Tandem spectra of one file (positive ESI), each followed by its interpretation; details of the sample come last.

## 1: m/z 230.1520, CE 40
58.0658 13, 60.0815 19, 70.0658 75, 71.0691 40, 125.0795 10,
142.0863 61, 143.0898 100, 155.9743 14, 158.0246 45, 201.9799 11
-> Fragments with one fitting formula: 70.0658 C4H8N+, 60.0815 C3H10N+, 58.0658 C3H8N+. Commonly read as 70.0658 (proline immonium), though other structures fit. The spectrum may be mixed. Elutes at 143 s.

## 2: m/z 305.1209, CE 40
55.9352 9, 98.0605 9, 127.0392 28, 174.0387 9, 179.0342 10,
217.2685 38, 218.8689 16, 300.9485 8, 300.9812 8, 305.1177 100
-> Fragments with one fitting formula: 127.0392 C6H7O3+, 98.0605 C5H8NO+. The spectrum may be mixed. Elutes at 145 s.

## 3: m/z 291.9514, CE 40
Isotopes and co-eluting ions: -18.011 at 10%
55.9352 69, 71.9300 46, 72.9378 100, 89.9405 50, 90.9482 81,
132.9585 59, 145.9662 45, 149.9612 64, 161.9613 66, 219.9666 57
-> Likely inorganic or metal-containing ion. Elutes at 141 s.

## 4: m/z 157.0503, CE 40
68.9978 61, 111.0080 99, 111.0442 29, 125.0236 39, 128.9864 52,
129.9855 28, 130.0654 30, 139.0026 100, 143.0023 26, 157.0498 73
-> Mass differences fit CH4O to 125.0236, C2H6O to 111.0080. Fragments with one fitting formula: 125.0236 C6H5O3+, 111.0442 C6H7O2+, 111.0080 C5H3O3+. The spectrum may be mixed. Elutes at 142 s.

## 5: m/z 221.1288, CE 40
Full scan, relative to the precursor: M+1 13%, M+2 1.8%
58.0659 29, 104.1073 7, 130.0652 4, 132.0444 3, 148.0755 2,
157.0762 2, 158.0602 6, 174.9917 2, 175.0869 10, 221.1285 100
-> Ion C12H17N2O2+, likely [M+H]+ of C12H16N2O2; structure open. Elutes at 143 s.
Peaks: 58.0659: C3H8N+; 130.0652: C9H8N+ (loss of C3H9NO2); 132.0444: C8H6NO+ (loss of C4H11NO); 148.0755: C9H10NO+ (loss of C3H7NO); 157.0762: C10H9N2+ (loss of C2H8O2); 158.0602: C10H8NO+ (loss of C2H9NO); 175.0869: C10H11N2O+ (loss of C2H6O); 221.1285: C12H17N2O2+ (precursor)
Candidates for C12H16N2O2 [M+H]+, with the chance of each: 46% O=c1cccc2n1CC1CC2CN(CO)C1; 3% C[N+]1([O-])CC2CC(C1)c1cccc(=O)n1C2; 51% other

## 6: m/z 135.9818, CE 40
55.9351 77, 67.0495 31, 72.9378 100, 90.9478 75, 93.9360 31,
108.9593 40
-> Likely inorganic or metal-containing ion. The spectrum may be mixed. Elutes at 144 s.

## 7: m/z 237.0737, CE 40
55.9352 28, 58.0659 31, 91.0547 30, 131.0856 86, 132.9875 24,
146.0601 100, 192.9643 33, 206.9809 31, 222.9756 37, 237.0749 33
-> Fragments with one fitting formula: 91.0547 C7H7+, 58.0659 C3H8N+. Commonly read as 91.0547 (benzyl or tropylium), though other structures fit. The spectrum may be mixed. Elutes at 145 s.

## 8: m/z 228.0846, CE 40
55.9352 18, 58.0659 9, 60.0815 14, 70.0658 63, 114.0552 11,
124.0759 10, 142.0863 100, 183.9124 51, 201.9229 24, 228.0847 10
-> Best ion formula, uncertain: C8H15NNaO5+. This ion alone may not settle the call. The spectrum may be mixed. Elutes at 142 s.
Peaks: 58.0659: C3H8N+; 60.0815: C3H10N+; 70.0658: C4H8N+; 114.0552: C5H8NO2+; 124.0759: C7H10NO+; 142.0863: C7H12NO2+ (loss of CH3NaO3); 228.0847: C8H15NNaO5+ (precursor)

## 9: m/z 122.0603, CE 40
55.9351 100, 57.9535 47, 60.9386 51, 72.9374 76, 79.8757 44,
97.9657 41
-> Composition C7H8NO+; not identified further. A better scan would help confirm this. Some main peaks are unassigned, so the spectrum may be mixed. The spectrum may be mixed. Elutes at 142 s.

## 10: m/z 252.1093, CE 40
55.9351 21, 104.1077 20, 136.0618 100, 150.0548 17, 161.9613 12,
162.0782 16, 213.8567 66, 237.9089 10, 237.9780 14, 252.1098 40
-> Best ion formula, uncertain: C10H14N5O3+. A better scan would help confirm this. The spectrum may be mixed. Elutes at 144 s.

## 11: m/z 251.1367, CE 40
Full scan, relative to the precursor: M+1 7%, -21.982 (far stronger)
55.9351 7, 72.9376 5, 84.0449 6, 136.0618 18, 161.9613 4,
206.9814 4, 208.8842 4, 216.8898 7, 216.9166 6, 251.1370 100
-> Composition C11H20N2NaO3+; not identified further. This ion alone may not settle the call. Elutes at 143 s.

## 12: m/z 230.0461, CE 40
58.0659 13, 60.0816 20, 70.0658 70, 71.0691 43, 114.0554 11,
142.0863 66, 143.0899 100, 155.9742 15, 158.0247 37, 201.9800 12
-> Unknown. The spectrum may be mixed. Elutes at 142 s.

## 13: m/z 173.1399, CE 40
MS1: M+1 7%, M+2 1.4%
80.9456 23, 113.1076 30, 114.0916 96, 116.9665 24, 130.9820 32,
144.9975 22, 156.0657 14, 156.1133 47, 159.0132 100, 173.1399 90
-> Composition C7H17N4O+; not identified further. Elutes at 144 s.

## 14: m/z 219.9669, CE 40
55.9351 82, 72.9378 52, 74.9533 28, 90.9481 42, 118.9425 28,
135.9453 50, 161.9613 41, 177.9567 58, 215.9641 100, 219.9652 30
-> Likely inorganic or metal-containing ion. The spectrum may be mixed. Elutes at 145 s.

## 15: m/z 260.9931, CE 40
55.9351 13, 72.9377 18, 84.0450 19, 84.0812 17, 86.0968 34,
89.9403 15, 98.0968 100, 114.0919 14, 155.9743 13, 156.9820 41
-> Likely inorganic or metal-containing ion. The spectrum may be mixed. Elutes at 143 s.

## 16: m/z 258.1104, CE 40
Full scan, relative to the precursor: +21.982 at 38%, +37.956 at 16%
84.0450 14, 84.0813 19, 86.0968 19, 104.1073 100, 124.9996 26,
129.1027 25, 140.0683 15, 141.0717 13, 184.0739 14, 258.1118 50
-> Composition C8H21NO6P+; not identified further. A better scan would help confirm this. Elutes at 143 s.
Peaks: 84.0450: C4H6NO+; 84.0813: C5H10N+; 86.0968: C5H12N+; 104.1073: C5H14NO+; 124.9996: C2H6O4P+; 184.0739: C5H15NO4P+ (loss of C3H6O2); 258.1118: C8H21NO6P+ (precursor)

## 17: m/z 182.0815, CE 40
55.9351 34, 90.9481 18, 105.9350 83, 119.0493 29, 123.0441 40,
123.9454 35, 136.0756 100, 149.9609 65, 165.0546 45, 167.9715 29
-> [M+H]+ of C9H11NO3; best candidate, uncertain: Tyrosine, NC(Cc1ccc(O)cc1)C(=O)O. Some main peaks are unassigned, so the spectrum may be mixed. The spectrum may be mixed. Elutes at 143 s.

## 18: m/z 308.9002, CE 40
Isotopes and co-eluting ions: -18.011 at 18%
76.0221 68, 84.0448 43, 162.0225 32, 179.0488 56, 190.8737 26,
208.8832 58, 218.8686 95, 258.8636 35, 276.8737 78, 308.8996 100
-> Likely inorganic or metal-containing ion. Elutes at 142 s.

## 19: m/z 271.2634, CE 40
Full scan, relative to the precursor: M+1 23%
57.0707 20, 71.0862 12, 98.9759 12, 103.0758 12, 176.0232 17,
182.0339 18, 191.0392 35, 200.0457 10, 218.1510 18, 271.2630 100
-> Fragments with one fitting formula: 103.0758 C5H11O2+, 71.0862 C5H11+. Elutes at 143 s.

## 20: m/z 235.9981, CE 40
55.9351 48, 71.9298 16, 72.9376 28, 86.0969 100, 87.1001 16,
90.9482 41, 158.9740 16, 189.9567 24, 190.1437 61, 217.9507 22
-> Likely inorganic or metal-containing ion. The spectrum may be mixed. Elutes at 144 s.

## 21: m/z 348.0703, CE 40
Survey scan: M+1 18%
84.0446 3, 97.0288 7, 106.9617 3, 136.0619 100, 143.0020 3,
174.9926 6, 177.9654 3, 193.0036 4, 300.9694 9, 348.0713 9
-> Likely adenosine 5'-monophosphate, Nc1ncnc2c1ncn2C1OC(COP(=O)(O)O)C(O)C1O (C10H14N5O7P, [M+H]+). Elutes at 143 s.
Peaks: 97.0288: C5H5O2+; 136.0619: C5H6N5+ protonated adenine; 348.0713: C10H15N5O7P+ (precursor)
Candidates for C10H14N5O7P [M+H]+, with the chance of each: 73% adenosine 5'-monophosphate, Nc1ncnc2c1ncn2C1OC(COP(=O)(O)O)C(O)C1O; 5% 2'-Adenylic acid, Nc1ncnc2c1ncn2C1OC(CO)C(O)C1OP(=O)(O)O; 22% other

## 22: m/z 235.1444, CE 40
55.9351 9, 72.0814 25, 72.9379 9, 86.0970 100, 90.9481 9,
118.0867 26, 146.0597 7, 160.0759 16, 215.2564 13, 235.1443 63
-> Fragments with one fitting formula: 86.0970 C5H12N+, 72.0814 C4H10N+. Commonly read as 86.0970 (leucine or isoleucine immonium), though other structures fit. The spectrum may be mixed. Elutes at 143 s.

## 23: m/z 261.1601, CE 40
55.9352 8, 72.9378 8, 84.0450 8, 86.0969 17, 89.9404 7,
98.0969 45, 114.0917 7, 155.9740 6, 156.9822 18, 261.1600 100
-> Fragments with one fitting formula: 114.0917 C6H12NO+, 98.0969 C6H12N+, 86.0969 C5H12N+, 84.0450 C4H6NO+. Commonly read as 86.0969 (leucine or isoleucine immonium), 84.0450 (glutamate or glutamine fragment), though other structures fit. The spectrum may be mixed. Elutes at 141 s.

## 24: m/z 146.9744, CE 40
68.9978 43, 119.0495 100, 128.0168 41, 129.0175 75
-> Likely inorganic or metal-containing ion. A better scan would help confirm this. The spectrum may be mixed. Elutes at 141 s.

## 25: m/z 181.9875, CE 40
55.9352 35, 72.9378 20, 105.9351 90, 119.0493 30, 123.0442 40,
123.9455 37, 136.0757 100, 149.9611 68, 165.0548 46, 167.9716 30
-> Likely inorganic or metal-containing ion. The spectrum may be mixed. Elutes at 141 s.

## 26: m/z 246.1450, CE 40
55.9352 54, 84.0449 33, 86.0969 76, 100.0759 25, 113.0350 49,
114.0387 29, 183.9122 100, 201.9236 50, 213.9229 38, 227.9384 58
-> Best ion formula, uncertain: C10H20N3O4+. This spectrum alone may not be enough to confirm it. Some main peaks are unassigned, so the spectrum may be mixed. The spectrum may be mixed. Elutes at 144 s.

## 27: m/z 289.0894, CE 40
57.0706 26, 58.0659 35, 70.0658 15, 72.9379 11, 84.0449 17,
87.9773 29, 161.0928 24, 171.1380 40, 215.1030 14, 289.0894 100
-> Fragments with one fitting formula: 84.0449 C4H6NO+, 70.0658 C4H8N+, 58.0659 C3H8N+, 57.0706 C4H9+. Commonly read as 84.0449 (glutamate or glutamine fragment), 70.0658 (proline immonium), though other structures fit. The spectrum may be mixed. Elutes at 145 s.

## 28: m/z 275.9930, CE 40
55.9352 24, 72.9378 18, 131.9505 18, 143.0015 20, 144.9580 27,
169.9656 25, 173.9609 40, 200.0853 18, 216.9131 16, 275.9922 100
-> Likely inorganic or metal-containing ion. Elutes at 141 s.

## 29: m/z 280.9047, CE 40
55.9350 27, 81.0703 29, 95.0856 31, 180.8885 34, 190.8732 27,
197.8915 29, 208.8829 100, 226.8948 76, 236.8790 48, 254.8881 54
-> Likely inorganic or metal-containing ion. The spectrum may be mixed. Elutes at 145 s.

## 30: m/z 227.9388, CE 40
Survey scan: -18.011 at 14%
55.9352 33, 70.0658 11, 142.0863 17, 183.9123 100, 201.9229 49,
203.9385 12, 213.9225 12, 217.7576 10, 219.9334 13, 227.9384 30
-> Likely inorganic or metal-containing ion. Elutes at 142 s.

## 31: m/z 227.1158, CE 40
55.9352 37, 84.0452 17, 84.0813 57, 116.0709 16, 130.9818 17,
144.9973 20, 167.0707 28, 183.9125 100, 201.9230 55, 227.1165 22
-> Composition C12H16N2NaO+; not identified further. This ion alone may not settle the call. Some main peaks are unassigned, so the spectrum may be mixed. The spectrum may be mixed. Elutes at 142 s.

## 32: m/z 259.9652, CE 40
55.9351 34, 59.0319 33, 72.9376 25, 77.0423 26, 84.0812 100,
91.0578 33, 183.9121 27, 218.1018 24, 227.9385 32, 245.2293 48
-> Likely iron adduct ion: FeC4H12O7S+. The spectrum may be mixed. Elutes at 145 s.

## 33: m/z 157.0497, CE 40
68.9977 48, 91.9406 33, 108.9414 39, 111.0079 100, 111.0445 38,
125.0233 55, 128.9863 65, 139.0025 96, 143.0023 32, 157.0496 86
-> Mass differences fit CH4O to 125.0233, CH2O2 to 111.0445, C2H6O to 111.0079. Fragments with one fitting formula: 125.0233 C6H5O3+, 111.0445 C6H7O2+, 111.0079 C5H3O3+. The spectrum may be mixed. Elutes at 144 s.

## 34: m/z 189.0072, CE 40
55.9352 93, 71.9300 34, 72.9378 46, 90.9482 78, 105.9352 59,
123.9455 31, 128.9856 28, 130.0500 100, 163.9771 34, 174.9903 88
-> Likely inorganic or metal-containing ion. The spectrum may be mixed. Elutes at 143 s.

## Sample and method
Species: Triticum aestivum
Mass spectrometer: Thermo Q Exactive HF-X Orbitrap
Strain: Zhoumai 22
Extract: 80% methanol
Material: grain
Method: positive polarity, C18
Sample: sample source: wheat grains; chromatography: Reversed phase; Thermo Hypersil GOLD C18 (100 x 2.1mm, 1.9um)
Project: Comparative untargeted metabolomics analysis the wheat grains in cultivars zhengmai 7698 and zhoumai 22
